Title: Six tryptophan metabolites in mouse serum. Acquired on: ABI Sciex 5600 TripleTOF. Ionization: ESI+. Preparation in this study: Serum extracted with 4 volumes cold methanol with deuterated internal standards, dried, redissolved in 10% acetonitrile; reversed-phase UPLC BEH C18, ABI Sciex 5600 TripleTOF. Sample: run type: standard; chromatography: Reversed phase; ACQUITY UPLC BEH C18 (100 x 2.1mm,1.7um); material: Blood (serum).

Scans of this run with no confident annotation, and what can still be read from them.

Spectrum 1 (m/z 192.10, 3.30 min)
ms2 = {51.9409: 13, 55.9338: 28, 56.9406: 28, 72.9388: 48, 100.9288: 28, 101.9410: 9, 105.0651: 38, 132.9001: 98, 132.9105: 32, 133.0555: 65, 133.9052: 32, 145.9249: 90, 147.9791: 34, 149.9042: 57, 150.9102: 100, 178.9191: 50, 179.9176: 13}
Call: Likely inorganic or metal-containing ion. A better scan would help confirm this.

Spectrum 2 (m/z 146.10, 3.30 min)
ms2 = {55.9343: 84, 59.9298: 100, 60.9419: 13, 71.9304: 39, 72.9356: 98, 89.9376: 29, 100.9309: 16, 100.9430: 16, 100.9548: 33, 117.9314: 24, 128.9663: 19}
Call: Likely inorganic or metal-containing ion.

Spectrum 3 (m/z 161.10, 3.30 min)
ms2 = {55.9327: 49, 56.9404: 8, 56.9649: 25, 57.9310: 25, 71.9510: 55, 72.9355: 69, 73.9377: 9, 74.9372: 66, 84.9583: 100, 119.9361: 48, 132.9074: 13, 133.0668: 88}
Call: Likely inorganic or metal-containing ion. A better scan would help confirm this.

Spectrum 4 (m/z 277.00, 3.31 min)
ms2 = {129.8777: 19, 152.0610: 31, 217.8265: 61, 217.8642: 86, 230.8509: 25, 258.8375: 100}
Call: Likely inorganic or metal-containing ion. A better scan would help confirm this.

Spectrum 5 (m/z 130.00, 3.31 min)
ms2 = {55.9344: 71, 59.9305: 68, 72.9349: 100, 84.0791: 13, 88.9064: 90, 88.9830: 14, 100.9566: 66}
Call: Likely inorganic or metal-containing ion.

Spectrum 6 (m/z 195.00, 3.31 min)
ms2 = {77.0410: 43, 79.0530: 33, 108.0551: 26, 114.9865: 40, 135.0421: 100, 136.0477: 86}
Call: Likely inorganic or metal-containing ion. A better scan would help confirm this.

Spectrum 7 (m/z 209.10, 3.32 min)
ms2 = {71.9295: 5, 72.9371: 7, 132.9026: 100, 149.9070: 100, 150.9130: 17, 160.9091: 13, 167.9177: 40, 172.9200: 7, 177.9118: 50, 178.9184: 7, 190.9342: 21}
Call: Likely inorganic or metal-containing ion.

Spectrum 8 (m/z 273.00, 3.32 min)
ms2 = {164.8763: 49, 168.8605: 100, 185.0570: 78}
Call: Likely inorganic or metal-containing ion. A better scan would help confirm this.

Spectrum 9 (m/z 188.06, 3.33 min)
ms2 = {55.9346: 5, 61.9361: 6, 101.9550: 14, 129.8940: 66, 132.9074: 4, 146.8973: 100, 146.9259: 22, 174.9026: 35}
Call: Likely inorganic or metal-containing ion.

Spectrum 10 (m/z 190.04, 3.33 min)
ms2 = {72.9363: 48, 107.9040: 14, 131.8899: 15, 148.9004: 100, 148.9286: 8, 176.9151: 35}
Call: Likely inorganic or metal-containing ion.

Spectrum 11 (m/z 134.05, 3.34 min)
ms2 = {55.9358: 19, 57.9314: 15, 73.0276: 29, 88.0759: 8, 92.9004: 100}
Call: Likely inorganic or metal-containing ion.

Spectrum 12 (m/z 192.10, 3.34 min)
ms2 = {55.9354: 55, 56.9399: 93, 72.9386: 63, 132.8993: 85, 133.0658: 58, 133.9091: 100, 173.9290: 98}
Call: Likely inorganic or metal-containing ion. A better scan would help confirm this.

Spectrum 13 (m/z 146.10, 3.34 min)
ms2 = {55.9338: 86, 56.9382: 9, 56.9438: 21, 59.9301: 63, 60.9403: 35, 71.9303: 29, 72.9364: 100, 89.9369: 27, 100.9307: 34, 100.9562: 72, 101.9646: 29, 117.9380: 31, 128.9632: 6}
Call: Likely inorganic or metal-containing ion.

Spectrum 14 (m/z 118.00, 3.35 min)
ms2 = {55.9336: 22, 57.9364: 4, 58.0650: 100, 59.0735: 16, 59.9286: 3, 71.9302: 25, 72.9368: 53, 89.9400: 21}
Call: Likely inorganic or metal-containing ion.

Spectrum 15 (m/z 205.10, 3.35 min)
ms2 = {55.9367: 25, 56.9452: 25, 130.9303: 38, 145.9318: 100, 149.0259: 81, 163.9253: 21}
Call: Likely inorganic or metal-containing ion. A better scan would help confirm this.
